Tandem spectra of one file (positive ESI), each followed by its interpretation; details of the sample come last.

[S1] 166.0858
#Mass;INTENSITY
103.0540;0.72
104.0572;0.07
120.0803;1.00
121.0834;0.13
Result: Likely Phenylalanine, NC(Cc1ccccc1)C(=O)O or a close isomer (C9H11NO2, [M+H]+). Likely class: Carboxylic acids and derivatives. Confidence 0.73. Eluted at 150 s.
Peak assignments: 103.0540 C8H7+ loss of CH5NO2; 120.0803 C8H10N+ loss of CH2O2
Ranked candidates for C9H11NO2 [M+H]+: Phenylalanine, NC(Cc1ccccc1)C(=O)O: 46%; not listed: 54%

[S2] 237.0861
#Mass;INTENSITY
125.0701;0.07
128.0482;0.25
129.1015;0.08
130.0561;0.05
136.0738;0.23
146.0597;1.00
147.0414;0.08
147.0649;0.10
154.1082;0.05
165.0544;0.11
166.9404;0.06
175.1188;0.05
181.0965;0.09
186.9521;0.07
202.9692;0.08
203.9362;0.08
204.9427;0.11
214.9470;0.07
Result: Ion C11H13N2O4+, likely [M+H]+ of C11H12N2O4; structure open. Confidence 0.82. Eluted at 114 s.
Peak assignments: 125.0701 C6H9N2O+ loss of C5H4O3; 128.0482 C9H6N+ loss of C2H7NO4; 146.0597 C9H8NO+ loss of C2H5NO3; 165.0544 C9H9O3+ loss of C2H4N2O; 181.0965 C9H13N2O2+ loss of C2O2
Ranked candidates for C11H12N2O4 [M+H]+: Formylkynurenine, NC(CC(=O)c1ccccc1NC=O)C(=O)O: 10%; not listed: 90%

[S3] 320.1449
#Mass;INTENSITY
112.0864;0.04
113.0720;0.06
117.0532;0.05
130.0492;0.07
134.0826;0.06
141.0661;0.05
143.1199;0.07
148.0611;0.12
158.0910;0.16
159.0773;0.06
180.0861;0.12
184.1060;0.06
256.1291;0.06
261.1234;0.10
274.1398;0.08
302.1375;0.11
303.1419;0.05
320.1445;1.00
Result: Losses from the precursor: CH2O2 to 274.1398, CH2O2 + H2O to 256.1291, C6H10O5 to 158.0910. By mass alone: 158.0910 C6H12N3O2+, 148.0611 C6H6N5+, 130.0492 C5H8NO3+, 112.0864 C5H10N3+. Eluted at 108 s.

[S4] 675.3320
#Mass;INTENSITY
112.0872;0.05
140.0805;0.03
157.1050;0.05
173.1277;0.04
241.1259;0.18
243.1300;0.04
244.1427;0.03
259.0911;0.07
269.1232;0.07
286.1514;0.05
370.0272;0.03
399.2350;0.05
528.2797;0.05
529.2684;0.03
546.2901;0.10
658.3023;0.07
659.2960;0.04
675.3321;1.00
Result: Losses from the precursor: NH3 to 658.3023. By mass alone: 173.1277 C8H17N2O2+, 140.0805 C6H10N3O+. Eluted at 131 s.

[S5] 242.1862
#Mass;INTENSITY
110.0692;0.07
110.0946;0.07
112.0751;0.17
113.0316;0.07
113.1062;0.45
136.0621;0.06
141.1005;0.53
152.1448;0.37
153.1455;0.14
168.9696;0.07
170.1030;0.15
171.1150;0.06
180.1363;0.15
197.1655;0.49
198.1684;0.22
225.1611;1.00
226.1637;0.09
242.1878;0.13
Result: By mass alone: 170.1030 C6H12N5O+, 113.1062 C6H13N2+, 112.0751 C6H10NO+. Eluted at 149 s.

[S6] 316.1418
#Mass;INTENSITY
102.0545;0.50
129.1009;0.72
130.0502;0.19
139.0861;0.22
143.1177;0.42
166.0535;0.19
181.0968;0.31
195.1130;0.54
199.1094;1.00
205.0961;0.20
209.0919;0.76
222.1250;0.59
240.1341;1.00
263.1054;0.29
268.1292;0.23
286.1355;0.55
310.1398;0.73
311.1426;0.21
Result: By mass alone: 143.1177 C7H15N2O+, 139.0861 C7H11N2O+, 102.0545 C4H8NO2+. Tentative formulas, best first: C13H23N3O4P+ (score 0.10, explains 70%). Eluted at 108 s.

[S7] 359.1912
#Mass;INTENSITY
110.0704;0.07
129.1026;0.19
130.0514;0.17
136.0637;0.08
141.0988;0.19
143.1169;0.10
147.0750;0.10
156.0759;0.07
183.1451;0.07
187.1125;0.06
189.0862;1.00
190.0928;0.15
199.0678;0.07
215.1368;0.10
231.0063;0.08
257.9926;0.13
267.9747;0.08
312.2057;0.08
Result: By mass alone: 156.0759 C6H10N3O2+, 110.0704 C5H8N3+. Eluted at 135 s.

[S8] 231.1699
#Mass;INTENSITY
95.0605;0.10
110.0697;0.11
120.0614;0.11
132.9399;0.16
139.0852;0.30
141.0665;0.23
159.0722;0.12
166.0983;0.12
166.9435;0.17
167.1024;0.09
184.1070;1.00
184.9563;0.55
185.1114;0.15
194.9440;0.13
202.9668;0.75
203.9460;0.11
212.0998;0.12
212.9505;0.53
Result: Reads as inorganic or metal-containing ion. This scan alone may not settle the call. Confidence 0.78. Eluted at 162 s.

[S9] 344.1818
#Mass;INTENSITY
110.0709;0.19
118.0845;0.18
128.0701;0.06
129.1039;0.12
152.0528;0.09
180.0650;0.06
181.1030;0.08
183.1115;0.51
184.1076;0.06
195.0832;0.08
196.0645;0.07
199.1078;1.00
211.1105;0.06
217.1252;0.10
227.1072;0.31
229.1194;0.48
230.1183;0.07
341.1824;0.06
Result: Ion C15H26N3O6+, likely [M+H]+ of C15H25N3O6; structure open. Likely class: Carboxylic acids and derivatives. Confidence 0.89. Eluted at 167 s.
Peak assignments: 110.0709 C5H8N3+; 128.0701 C6H10NO2+; 180.0650 C9H10NO3+ loss of C6H16N2O3; 183.1115 C9H15N2O2+ loss of C6H11NO4; 184.1076 C8H14N3O2+ loss of C7H12O4; 199.1078 C9H15N2O3+ loss of C6H11NO3; 229.1194 C13H15N3O+•

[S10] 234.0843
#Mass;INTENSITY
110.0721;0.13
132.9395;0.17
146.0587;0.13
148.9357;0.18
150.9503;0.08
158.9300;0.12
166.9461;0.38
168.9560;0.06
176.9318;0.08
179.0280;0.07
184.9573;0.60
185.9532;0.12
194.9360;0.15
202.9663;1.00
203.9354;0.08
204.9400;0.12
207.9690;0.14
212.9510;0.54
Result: Reads as inorganic or metal-containing ion. Confidence 0.80. Eluted at 117 s.

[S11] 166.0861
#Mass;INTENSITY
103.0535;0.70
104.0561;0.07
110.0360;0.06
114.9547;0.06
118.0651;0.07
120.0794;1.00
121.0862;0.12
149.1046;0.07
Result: Likely Phenylalanine, NC(Cc1ccccc1)C(=O)O (C9H11NO2, [M+H]+). Likely class: Carboxylic acids and derivatives. Confidence 0.86. Eluted at 177 s.
Peak assignments: 103.0535 C8H7+ loss of CH5NO2; 118.0651 C8H8N+ loss of CH4O2; 120.0794 C8H10N+ phenylalanine immonium
Ranked candidates for C9H11NO2 [M+H]+: Phenylalanine, NC(Cc1ccccc1)C(=O)O: 86%; not listed: 14%

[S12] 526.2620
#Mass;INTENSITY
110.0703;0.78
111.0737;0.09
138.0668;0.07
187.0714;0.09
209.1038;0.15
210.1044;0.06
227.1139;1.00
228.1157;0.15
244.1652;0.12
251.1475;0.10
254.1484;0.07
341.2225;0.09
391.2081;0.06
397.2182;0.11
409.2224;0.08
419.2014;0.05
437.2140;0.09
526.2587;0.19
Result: [M+H]+ of C22H35N7O8; a weak lead is CC(C)CC(NC(=O)CNC(=O)C(N)CCC(=O)O)C(=O)NC(Cc1cnc[nH]1)C(=O)NC(C)C(=O)O or something close to it. Confidence 0.52. Eluted at 158 s.
Peak assignments: 110.0703 C5H8N3+; 209.1038 C11H15NO3+•; 244.1652 C11H22N3O3+; 251.1475 C11H23O6+; 254.1484 C12H20N3O3+; 391.2081 C18H27N6O4+ loss of C4H9NO4; 397.2182 C17H29N6O5+ loss of C5H7NO3; 419.2014 C19H27N6O5+ loss of C3H9NO3; 526.2587 C22H36N7O8+ (precursor)
Ranked candidates for C22H35N7O8 [M+H]+: CC(C)CC(NC(=O)CNC(=O)C(N)CCC(=O)O)C(=O)NC(Cc1cnc[nH]1)C(=O)NC(C)C(=O)O: 24%; CCC(C)C(NC(=O)CNC(=O)C(N)CCC(=O)O)C(=O)NC(Cc1cnc[nH]1)C(=O)NC(C)C(=O)O (in silico): 3%; not listed: 73%

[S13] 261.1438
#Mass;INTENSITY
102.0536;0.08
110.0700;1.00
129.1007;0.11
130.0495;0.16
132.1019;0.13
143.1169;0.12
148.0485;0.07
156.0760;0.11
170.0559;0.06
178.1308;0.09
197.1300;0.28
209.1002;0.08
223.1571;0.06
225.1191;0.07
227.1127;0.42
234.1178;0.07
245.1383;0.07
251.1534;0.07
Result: Ion formula probably C11H21N2O5+. This scan alone may not settle the call. Eluted at 163 s.

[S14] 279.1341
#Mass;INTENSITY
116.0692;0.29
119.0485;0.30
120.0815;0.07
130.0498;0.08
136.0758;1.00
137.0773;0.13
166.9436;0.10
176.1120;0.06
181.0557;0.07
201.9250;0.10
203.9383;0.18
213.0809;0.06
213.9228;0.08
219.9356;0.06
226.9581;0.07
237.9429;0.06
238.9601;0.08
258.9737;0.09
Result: Ion C14H19N2O4+, likely [M+H]+ of C14H18N2O4; structure open. Confidence 0.82. Eluted at 174 s.
Peak assignments: 116.0692 C5H10NO2+ loss of C9H9NO2; 119.0485 C8H7O+ loss of C6H12N2O3; 130.0498 C5H8NO3+ loss of C9H11NO; 136.0758 C8H10NO+ loss of C6H9NO3

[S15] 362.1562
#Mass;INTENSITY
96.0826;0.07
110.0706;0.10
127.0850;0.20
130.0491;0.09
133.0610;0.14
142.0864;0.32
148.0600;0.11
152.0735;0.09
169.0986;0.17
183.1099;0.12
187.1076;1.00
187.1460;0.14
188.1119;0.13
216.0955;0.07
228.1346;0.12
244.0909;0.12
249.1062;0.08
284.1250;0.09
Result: [M+H]+ of C14H23N3O8; a weak lead is Asp-Val-Glu, CC(C)C(NC(=O)C(N)CC(=O)O)C(=O)NC(CCC(=O)O)C(=O)O or something close to it. Confidence 0.51. Eluted at 111 s.
Peak assignments: 110.0706 C5H8N3+; 127.0850 C6H11N2O+; 130.0491 C5H8NO3+; 133.0610 C4H9N2O3+; 142.0864 C7H12NO2+; 148.0600 C5H10NO4+; 187.1076 C8H15N2O3+ loss of C6H9NO5; 244.0909 C9H14N3O5+ loss of C5H10O3; 249.1062 C9H17N2O6+ loss of C5H7NO2
Ranked candidates for C14H23N3O8 [M+H]+: Asp-Val-Glu, CC(C)C(NC(=O)C(N)CC(=O)O)C(=O)NC(CCC(=O)O)C(=O)O: 33%; not listed: 67%

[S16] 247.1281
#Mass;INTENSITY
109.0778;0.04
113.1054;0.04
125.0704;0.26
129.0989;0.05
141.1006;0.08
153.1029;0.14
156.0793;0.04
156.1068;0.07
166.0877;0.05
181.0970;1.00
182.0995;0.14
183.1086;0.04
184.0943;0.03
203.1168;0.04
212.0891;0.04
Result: Ion formula probably C10H19N2O5+. This scan alone may not settle the call. Confidence 0.85. Eluted at 172 s.
Peak assignments: 125.0704 C6H9N2O+ loss of C4H10O4; 141.1006 C7H13N2O+ loss of C3H6O4; 181.0970 C9H13N2O2+ loss of CH6O3

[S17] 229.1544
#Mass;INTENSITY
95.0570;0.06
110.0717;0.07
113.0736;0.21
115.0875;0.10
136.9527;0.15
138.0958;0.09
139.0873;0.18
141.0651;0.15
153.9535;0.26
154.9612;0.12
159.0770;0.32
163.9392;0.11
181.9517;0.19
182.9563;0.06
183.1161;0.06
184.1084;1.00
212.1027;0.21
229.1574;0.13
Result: Composition C11H21N2O3+; not identified further. Possibly formed in the source. Eluted at 149 s.

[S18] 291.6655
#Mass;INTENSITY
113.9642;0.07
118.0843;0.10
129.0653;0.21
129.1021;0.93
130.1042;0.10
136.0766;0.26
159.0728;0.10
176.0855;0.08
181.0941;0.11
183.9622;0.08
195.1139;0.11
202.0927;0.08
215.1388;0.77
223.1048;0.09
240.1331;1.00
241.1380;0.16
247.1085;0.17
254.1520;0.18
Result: Unknown. Eluted at 178 s.

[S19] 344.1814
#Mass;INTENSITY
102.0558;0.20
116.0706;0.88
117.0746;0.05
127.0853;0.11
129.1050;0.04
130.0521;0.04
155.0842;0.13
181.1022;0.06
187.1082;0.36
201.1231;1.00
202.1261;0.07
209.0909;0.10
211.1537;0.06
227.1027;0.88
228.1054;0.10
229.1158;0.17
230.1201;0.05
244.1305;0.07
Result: Ion formula probably C15H26N3O6+. Confidence 0.87. Eluted at 126 s.
Peak assignments: 116.0706 C5H10NO2+; 127.0853 C6H11N2O+; 155.0842 C12H11+ loss of C3H15N3O6; 201.1231 C9H17N2O3+ loss of C6H9NO3; 209.0909 C10H13N2O3+ loss of C5H13NO3

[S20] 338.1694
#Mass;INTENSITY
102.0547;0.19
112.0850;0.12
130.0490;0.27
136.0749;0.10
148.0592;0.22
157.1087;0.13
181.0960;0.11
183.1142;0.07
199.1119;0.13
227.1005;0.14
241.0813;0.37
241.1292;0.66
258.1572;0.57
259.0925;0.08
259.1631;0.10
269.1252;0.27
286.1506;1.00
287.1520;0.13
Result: By mass alone: 136.0749 C8H10NO+, 130.0490 C5H8NO3+, 102.0547 C4H8NO2+. Eluted at 126 s.

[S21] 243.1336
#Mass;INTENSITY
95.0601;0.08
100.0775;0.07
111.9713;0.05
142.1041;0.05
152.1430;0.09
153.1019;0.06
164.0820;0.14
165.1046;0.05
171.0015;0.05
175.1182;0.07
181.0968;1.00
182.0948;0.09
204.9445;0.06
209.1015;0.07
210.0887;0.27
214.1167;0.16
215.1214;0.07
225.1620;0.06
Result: Ion formula probably C11H19N2O4+. This scan alone may not settle the call. Confidence 0.70. Eluted at 169 s.
Peak assignments: 95.0601 C5H7N2+ loss of C6H12O4; 152.1430 C10H18N+ loss of CHNO4; 153.1019 C8H13N2O+ loss of C3H6O3; 164.0820 C10H12O2+•; 181.0968 C9H13N2O2+ loss of C2H6O2

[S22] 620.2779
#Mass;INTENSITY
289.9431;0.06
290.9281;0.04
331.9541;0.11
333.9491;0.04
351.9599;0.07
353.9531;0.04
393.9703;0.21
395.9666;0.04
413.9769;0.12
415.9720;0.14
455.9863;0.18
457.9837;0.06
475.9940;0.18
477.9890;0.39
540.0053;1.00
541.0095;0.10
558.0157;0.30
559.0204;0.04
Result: Ion formula probably C25H42N5O13+. This scan alone may not settle the call. Much of the strong signal is not assigned to this ion. Eluted at 172 s.

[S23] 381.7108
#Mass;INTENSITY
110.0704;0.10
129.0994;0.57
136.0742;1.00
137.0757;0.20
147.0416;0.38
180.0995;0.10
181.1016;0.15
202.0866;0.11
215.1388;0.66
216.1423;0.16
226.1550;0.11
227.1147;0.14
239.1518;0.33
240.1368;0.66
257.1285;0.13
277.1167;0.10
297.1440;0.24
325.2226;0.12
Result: By mass alone: 110.0704 C5H8N3+. Eluted at 144 s.

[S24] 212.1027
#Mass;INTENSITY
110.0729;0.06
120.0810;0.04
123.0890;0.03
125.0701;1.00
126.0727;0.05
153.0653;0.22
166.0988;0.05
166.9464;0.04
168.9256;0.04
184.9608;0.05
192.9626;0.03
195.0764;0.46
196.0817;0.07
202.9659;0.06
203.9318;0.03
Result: Ion C9H14N3O3+, likely [M+H]+ of C9H13N3O3; structure open. Likely class: Carboxylic acids and derivatives. This scan alone may not settle the call. Confidence 0.90. Eluted at 115 s.
Peak assignments: 120.0810 C8H10N+ loss of CH4N2O3; 125.0701 C6H9N2O+ loss of C3H5NO2; 153.0653 C7H9N2O2+ loss of C2H5NO; 195.0764 C9H11N2O3+ loss of NH3

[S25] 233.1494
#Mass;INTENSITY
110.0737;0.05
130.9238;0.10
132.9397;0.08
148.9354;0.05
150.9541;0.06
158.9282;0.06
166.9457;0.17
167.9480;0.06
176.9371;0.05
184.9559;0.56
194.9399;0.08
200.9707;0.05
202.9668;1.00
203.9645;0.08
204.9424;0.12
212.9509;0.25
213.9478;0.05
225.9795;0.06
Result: Reads as inorganic or metal-containing ion. Confidence 0.80. Eluted at 144 s.

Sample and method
MS platform: maXis
Study design: Cutibacterium acnes and Staphylococcus aureus skin bacteria were grown alone and together in BHI medium under anaerobic conditions for several days. Culture supernatants were profiled by LC-MS/MS to find metabolites changed by coculture, alongside medium and analysis blanks.
Sample metadata: medium: BHI broth, anaerobic; run type: medium control; time: day 8; extract: methanol-water (4:1)
Study: C.acnes and S.aureus BHI coculture
Keywords: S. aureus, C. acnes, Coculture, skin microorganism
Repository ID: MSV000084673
